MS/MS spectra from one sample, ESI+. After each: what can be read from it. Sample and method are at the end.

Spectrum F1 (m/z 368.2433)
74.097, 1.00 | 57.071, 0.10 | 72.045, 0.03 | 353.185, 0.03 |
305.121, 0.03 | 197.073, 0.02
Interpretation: Tentative composition C20H34NO5+. Observed at 8.6 min.

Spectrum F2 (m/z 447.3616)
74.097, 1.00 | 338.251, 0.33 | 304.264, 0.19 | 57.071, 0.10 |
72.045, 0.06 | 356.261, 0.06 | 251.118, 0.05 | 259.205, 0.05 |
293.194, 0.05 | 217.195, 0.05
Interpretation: By mass alone: 74.097 C4H12N+, 72.045 C3H6NO+. Observed at 8.7 min.

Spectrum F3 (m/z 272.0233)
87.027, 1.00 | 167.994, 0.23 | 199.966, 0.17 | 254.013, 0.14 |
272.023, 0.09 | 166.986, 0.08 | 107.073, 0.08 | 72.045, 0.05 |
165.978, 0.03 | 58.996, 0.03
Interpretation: Mass differences fit H2O to 254.013. C11H14NOS3+; most likely C11H13NOS3 as [M+H]+. No structure assigned. Observed at 8.6 min.
Structure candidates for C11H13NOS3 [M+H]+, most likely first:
- 0.37 4-(1,3-benzothiazol-2-yldisulfanyl)butan-1-ol, OCCCCSSc1nc2ccccc2s1
- 0.12 2-(2-ethylsulfinylethylsulfanyl)-1,3-benzothiazole, CCS(=O)CCSc1nc2ccccc2s1
- 0.51 not listed

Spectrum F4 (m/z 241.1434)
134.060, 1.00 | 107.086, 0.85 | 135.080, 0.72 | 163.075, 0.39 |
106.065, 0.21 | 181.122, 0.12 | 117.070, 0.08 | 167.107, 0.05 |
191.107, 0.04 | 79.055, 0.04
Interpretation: Mass differences fit C2H4O2 to 181.122. C13H21O4+; most likely C13H20O4 as [M+H]+. No structure assigned. Observed at 8.9 min.

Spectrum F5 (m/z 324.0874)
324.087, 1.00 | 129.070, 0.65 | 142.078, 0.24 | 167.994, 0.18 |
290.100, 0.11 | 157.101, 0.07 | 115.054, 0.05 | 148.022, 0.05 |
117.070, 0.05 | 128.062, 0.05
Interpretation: Mass differences fit H2S to 290.100. C19H18NS2+; most likely C19H17NS2 as [M+H]+. No structure assigned. Observed at 8.9 min.

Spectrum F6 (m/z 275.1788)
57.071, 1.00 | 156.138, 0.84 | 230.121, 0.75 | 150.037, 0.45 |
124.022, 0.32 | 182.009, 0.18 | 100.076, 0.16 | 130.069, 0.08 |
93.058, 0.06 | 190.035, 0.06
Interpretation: Mass differences fit C2H7N to 230.121. By mass alone: 156.138 C9H18NO+, 100.076 C5H10NO+. Observed at 8.7 min.

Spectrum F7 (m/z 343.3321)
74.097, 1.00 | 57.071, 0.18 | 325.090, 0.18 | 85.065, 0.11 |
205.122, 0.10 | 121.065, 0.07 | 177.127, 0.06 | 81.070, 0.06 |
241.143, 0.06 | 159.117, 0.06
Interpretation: By mass alone: 85.065 C5H9O+, 74.097 C4H12N+, 57.071 C4H9+. Ranked ion formulas (unconfirmed): C20H43N2O2+ 0.52. The first would be C20H42N2O2 as [M+H]+. Observed at 8.8 min.

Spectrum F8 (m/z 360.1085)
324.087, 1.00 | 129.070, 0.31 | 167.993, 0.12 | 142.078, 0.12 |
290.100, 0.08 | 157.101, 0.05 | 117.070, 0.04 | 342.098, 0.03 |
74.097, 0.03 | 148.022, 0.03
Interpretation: C19H22NO2S2+; most likely C19H21NO2S2 as [M+H]+. No structure assigned. Observed at 8.9 min.

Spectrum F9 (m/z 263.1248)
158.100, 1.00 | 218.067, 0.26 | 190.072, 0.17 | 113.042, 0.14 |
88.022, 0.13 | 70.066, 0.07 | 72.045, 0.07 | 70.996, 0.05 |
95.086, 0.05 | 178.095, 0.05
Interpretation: Mass differences fit C2H7N to 218.067. By mass alone: 95.086 C7H11+, 72.045 C3H6NO+, 70.066 C4H8N+. Ranked ion formulas (unconfirmed): C11H23N2OS2+ 0.63. The first would be C11H22N2OS2 as [M+H]+. Observed at 8.7 min.

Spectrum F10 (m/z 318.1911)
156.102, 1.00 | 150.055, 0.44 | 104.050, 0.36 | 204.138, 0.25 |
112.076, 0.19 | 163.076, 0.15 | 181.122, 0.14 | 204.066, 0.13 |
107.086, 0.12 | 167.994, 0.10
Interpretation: Tentative composition C15H28NO6+. Observed at 8.9 min.

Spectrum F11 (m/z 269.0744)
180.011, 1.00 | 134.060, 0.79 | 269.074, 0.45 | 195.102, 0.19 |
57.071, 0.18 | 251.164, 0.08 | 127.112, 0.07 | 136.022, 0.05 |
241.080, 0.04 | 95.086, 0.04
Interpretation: No confident match or formula. Observed at 8.7 min.

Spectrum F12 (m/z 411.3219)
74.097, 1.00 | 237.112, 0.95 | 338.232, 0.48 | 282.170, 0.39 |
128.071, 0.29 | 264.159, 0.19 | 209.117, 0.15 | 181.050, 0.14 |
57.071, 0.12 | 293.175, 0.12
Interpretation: By mass alone: 128.071 C6H10NO2+, 74.097 C4H12N+. Observed at 8.8 min.

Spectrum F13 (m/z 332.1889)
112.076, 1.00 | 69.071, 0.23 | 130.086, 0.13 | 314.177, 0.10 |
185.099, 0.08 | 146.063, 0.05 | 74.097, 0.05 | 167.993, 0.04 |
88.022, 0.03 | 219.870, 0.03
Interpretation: Tentative composition C16H30NO4S+. Observed at 8.9 min.

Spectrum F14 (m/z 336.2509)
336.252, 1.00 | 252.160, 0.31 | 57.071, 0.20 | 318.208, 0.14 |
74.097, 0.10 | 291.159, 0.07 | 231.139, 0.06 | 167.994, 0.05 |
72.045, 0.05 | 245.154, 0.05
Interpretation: By mass alone: 74.097 C4H12N+, 72.045 C3H6NO+. Observed at 8.7 min.

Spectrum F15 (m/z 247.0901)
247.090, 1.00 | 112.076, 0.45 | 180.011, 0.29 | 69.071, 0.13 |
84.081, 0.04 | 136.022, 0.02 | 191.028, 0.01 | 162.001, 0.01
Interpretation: Tentatively 1,3-benzothiazol-2-yl(piperidin-1-yl)methanone, O=C(c1nc2ccccc2s1)N1CCCCC1 (C13H14N2OS, [M+H]+). Likely class: Benzothiazoles. Observed at 8.8 min.
Structure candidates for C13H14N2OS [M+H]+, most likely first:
- 0.66 1,3-benzothiazol-2-yl(piperidin-1-yl)methanone, O=C(c1nc2ccccc2s1)N1CCCCC1
- 0.34 not listed

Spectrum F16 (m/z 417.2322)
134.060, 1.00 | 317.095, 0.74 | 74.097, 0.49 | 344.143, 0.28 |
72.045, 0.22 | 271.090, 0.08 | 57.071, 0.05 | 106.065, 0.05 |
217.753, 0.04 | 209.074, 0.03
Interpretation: By mass alone: 134.060 C8H8NO+, 74.097 C4H12N+, 72.045 C3H6NO+. Observed at 8.6 min.

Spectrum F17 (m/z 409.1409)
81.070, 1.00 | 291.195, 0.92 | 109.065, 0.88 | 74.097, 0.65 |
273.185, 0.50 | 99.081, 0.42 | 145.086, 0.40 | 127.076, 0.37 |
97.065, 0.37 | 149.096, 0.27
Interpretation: By mass alone: 109.065 C7H9O+, 81.070 C6H9+, 74.097 C4H12N+. Observed at 8.7 min.

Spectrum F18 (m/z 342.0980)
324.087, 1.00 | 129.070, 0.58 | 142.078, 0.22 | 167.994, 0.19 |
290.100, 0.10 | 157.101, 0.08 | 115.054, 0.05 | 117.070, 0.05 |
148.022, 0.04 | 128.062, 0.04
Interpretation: Tentative composition C19H20NOS2+. Another ion of the same compound would help confirm this. Observed at 8.9 min.

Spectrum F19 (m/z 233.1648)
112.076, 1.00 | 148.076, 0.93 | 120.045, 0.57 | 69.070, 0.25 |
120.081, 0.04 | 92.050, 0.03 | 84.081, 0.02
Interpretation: C14H21N2O+; most likely C14H20N2O as [M+H]+. No structure assigned. Observed at 8.9 min.
Structure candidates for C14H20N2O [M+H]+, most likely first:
- 0.45 N-ethyl-N-phenylpiperidine-1-carboxamide, CCN(C(=O)N1CCCCC1)c1ccccc1
- 0.55 not listed

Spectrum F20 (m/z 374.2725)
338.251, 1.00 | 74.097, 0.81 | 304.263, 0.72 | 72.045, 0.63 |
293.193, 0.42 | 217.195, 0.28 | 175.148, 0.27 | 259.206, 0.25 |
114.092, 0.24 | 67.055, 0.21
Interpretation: Mass differences fit 2 H2O to 338.251. Tentative composition C20H40NO3S+. Observed at 8.7 min.

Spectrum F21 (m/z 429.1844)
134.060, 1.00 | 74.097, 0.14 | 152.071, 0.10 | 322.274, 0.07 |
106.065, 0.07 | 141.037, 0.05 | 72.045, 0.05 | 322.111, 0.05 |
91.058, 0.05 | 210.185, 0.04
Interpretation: By mass alone: 152.071 C8H10NO2+, 134.060 C8H8NO+, 74.097 C4H12N+. Ranked ion formulas (unconfirmed): C23H29N2O4S+ 0.61. The first would be C23H28N2O4S as [M+H]+. Observed at 8.8 min.

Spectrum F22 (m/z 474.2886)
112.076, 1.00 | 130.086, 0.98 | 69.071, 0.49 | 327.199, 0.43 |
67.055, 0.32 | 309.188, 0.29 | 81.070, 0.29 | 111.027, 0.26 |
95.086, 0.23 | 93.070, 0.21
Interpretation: By mass alone: 130.086 C6H12NO2+, 112.076 C6H10NO+, 69.071 C5H9+. Ranked ion formulas (unconfirmed): C24H44NO6S+ 0.61. Observed at 8.8 min.

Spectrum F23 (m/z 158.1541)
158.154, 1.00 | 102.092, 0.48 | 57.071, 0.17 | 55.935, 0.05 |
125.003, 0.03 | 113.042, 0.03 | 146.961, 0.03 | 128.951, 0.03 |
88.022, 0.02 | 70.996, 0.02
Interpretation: Mass differences fit C4H8 to 102.092. C9H20NO+; most likely C9H19NO as [M+H]+. No structure assigned. Observed at 8.7 min.
Structure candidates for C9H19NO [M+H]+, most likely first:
- 0.06 3-methyl-N-(2-methylpropyl)butanamide, CC(C)CNC(=O)CC(C)C
- 0.06 N-(2-methylpropyl)pentanamide, CCCCC(=O)NCC(C)C
- 0.05 N,N-dibutylformamide, CCCCN(C=O)CCCC
- 0.83 not listed

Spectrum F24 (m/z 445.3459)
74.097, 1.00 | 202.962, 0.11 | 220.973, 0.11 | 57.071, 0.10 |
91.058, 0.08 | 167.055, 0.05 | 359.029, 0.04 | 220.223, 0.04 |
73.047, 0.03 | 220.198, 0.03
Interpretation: By mass alone: 74.097 C4H12N+. Ranked ion formulas (unconfirmed): C24H49N2O3S+ 0.15. Observed at 8.9 min.

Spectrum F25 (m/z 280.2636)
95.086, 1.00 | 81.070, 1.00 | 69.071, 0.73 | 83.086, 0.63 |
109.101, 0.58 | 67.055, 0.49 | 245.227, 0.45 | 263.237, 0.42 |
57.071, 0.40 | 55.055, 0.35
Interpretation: Mass differences fit NH3 to 263.237, H2O + NH3 to 245.227. Ion formula C18H34NO+; adduct and structure open. Observed at 8.8 min.

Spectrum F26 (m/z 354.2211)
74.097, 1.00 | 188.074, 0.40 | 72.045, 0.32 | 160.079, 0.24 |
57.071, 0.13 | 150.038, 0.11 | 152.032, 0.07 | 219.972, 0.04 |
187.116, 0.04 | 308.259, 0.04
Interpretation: By mass alone: 74.097 C4H12N+, 72.045 C3H6NO+, 57.071 C4H9+. Observed at 8.8 min.

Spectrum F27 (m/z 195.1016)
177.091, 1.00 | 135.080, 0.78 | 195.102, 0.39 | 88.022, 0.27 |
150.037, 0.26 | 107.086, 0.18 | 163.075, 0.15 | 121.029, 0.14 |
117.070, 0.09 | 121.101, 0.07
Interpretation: Mass differences fit H2O to 177.091, CH4O to 163.075, C2H4O2 to 135.080. C11H15O3+; most likely C11H14O3 as [M+H]+. No structure assigned. Observed at 8.9 min.

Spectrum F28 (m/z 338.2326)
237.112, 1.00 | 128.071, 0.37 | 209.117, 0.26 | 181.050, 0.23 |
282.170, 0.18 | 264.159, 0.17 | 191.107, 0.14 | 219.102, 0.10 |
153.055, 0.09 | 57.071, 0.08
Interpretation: Mass differences fit C4H8 to 282.170. C19H32NO4+; most likely C19H31NO4 as [M+H]+. No structure assigned. Observed at 8.8 min.

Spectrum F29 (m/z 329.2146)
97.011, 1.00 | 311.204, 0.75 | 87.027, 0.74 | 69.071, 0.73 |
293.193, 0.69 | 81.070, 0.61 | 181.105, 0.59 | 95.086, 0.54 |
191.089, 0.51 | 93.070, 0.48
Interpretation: Mass differences fit H2O to 311.204, 2 H2O to 293.193. Tentative composition C18H33O3S+. Observed at 8.7 min.

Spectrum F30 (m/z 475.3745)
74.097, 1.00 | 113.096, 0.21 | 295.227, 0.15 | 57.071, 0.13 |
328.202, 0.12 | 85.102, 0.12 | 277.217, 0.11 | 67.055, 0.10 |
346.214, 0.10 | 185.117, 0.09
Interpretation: By mass alone: 113.096 C7H13O+, 85.102 C6H13+, 74.097 C4H12N+. Ranked ion formulas (unconfirmed): C25H51N2O6+ 0.38. Observed at 8.8 min.

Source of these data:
Instrument: Q Exactive HF
Preparation in this study: Culture supernatant extracted by solid phase extraction (PPL); untargeted LC-MS/MS on Q Exactive HF.
Material: culture supernatant
Extract: solid phase extraction (PPL)
Project: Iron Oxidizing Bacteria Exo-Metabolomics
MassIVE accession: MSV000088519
